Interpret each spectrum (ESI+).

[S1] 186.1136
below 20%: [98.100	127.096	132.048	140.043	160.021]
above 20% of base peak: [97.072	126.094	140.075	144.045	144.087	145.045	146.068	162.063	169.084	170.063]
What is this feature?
Ion formula C9H16NO3+; adduct and structure open. A better scan would help confirm this. Much of the strong signal is not assigned to this ion. RT 2.9 min.

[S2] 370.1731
below 20%: [98.067	114.071	129.061	134.052	138.013	156.083	173.108 [C11H13N2+]	174.099	186.089	189.067 [C10H9N2O2+]	190.106	201.100	202.121	207.111 [C11H15N2O2+]	213.124	224.090 [C11H14NO4+]	243.080 [C18H11O+]	244.050	244.090	252.183	273.171	309.146	328.178	341.089	368.179]
above 20% of base peak: [106.031 [C6H4NO+]	189.104 [C11H13N2O+]	252.136]
What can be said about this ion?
Ion C20H24N3O4+, likely [M+H]+ of C20H23N3O4; structure open. A better scan would help confirm this. RT 3.2 min.

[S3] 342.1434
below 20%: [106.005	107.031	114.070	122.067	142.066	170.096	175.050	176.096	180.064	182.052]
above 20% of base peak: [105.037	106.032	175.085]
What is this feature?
Ion formula C18H20N3O4+; adduct and structure open. A better scan would help confirm this. Much of the strong signal is not assigned to this ion. RT 2.8 min.

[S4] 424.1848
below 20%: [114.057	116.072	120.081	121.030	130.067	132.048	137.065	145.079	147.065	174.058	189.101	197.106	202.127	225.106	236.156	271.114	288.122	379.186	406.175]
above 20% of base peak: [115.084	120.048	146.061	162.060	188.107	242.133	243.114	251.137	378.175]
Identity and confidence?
Neutral losses: H2O to 406.175. Fragments with one fitting formula: 116.072 C5H10NO2+. Ranked ion formulas (unconfirmed): C24H24F2N3O2+ 0.22; C21H25F3N3O3+ 0.14. RT 3.7 min.

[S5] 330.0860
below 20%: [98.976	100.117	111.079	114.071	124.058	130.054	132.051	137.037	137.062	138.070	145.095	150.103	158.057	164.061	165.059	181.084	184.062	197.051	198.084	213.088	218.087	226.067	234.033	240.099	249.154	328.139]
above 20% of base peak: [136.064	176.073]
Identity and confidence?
Not annotated. RT 0.7 min.

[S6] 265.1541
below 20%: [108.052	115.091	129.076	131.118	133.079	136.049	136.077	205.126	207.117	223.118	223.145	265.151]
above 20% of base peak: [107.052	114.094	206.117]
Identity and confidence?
Ion formula C14H21N2O3+; adduct and structure open. A better scan would help confirm this. Much of the strong signal is not assigned to this ion. RT 2.3 min.

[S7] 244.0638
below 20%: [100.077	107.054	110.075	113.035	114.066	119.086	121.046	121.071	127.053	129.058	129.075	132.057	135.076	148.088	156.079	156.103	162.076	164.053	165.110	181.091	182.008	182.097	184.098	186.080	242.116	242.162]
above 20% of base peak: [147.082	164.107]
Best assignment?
Neutral losses: SO3 to 164.107. Ranked ion formulas (unconfirmed): C10H14NO4S+ 0.56. If right, neutral C10H13NO4S, [M+H]+. If C10H14NO4S+: fragment formulas: 184.098 C9H14NO3+, 164.107 C10H14NO+, 164.053 C9H10NS+, 156.103 C8H14NO2+, 147.082 C10H11O+, 129.075 C7H13S+, 127.053 C10H7+, 119.086 C9H11+, 107.054 C4H11OS+, 100.077 C5H10NO+. RT 0.5 min.

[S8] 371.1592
below 20%: [106.042	121.000	133.056	138.060	142.091	160.020	166.087 [C9H12NO2+]	174.103	178.056	190.096	191.038	195.090	198.084	201.106	205.081 [C7H13N2O5+]	236.109 [C16H14NO+]	251.137 [C13H19N2O3+]	321.115	353.127]
above 20% of base peak: [105.038	120.048	121.031	175.087 [C10H11N2O+]	188.109 [C12H14NO+]	189.104 [C11H13N2O+]	208.098 [C11H14NO3+]	217.098 [C12H13N2O2+]	235.105 [C12H15N2O3+]]
Which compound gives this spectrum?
Best ion formula, uncertain: C20H23N2O5+. A better scan would help confirm this. RT 3.6 min.

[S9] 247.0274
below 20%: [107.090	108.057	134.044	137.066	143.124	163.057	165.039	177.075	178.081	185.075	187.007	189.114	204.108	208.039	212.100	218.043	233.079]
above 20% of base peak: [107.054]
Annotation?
Neutral losses: C2H4O2 to 187.007. Ranked ion formulas (unconfirmed): C9H11O6S+ 0.08. RT 2.5 min.

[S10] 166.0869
below 20%: [106.068	110.063	120.045 [C7H6NO+ (C2H6O lost)]	138.028	139.061	151.100]
above 20% of base peak: [138.057 [C7H8NO2+ (C2H4 lost)]]
Which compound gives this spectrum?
Tentatively 4-(Dimethylamino)benzoic acid, CN(C)c1ccc(C(=O)O)cc1 (C9H11NO2, [M+H]+). A better scan would help confirm this. RT 3.7 min.
Possible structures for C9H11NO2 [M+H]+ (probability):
0.51 4-(Dimethylamino)benzoic acid, CN(C)c1ccc(C(=O)O)cc1
0.49 something else

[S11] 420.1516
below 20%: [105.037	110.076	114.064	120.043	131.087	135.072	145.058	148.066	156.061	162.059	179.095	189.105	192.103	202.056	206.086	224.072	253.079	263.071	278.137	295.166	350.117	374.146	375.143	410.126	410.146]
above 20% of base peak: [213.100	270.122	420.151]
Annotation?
Neutral losses: CH2O2 to 374.146. RT 3.5 min.

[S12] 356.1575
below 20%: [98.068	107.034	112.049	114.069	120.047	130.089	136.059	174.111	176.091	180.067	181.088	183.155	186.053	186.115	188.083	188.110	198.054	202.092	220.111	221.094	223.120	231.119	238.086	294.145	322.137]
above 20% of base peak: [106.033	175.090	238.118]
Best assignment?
Ion formula C19H22N3O4+; adduct and structure open. A better scan would help confirm this. Much of the strong signal is not assigned to this ion. RT 3.0 min.

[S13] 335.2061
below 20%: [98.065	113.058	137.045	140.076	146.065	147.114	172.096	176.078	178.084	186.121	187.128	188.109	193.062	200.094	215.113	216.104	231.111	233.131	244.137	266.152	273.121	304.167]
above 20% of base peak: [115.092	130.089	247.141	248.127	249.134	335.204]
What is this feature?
Neutral losses: CH5N to 304.167. RT 3.0 min.

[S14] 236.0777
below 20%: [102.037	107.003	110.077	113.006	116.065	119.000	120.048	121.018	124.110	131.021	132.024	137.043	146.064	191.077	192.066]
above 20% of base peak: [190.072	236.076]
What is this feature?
Neutral losses: CH2O2 to 190.072. Ranked ion formulas (unconfirmed): C9H18NO2S2+ 0.21. RT 3.1 min.

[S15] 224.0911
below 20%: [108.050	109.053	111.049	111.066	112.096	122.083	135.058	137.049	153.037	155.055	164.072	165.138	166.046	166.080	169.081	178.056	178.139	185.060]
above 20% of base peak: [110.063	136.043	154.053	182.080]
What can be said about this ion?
Best ion formula, uncertain: C11H14NO4+. Much of the strong signal is not assigned to this ion. RT 3.7 min.

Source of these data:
Source given for the study: animalia
Acquired on: maXis
Preparation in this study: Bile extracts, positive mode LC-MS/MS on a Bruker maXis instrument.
Method: positive mode LC-MS/MS, maXis
Material: bile
Study: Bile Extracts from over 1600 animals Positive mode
Tags: Bile Acids, Animals, Bile Salts
